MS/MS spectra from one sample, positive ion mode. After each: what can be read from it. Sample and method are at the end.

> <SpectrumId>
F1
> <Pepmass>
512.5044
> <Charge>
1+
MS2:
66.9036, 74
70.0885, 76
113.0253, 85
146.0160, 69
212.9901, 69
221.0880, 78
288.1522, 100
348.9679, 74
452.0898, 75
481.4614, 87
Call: The ion is C32H66NO3+. This scan alone may not settle the call. RT = 13.1 min

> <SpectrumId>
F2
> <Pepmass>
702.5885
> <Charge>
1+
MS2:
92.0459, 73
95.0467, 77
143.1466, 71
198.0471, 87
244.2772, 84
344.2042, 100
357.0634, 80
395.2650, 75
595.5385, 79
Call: The ion is C40H80NO8+. This scan alone may not settle the call. RT = 12.8 min

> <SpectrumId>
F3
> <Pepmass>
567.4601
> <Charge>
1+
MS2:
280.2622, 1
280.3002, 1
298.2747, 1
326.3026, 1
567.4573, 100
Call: Tentative composition C32H64NaO6+. Another ion of the same compound would help confirm this. RT = 13.1 min

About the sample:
Source given for the study: environmental samples
Instrument: LTQ Orbitrap Elite
Study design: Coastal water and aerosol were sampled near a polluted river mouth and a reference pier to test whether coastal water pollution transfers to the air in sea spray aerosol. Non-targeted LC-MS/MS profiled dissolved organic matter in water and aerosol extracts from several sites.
Setting: river water (Tijuana River)
Extract: PPL solid-phase extraction
Latitude and longitude as deposited: 32.55 N, 117.08 W
Method: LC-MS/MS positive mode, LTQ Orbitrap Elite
Material: seawater or river water
Site: Tijuana River
Study: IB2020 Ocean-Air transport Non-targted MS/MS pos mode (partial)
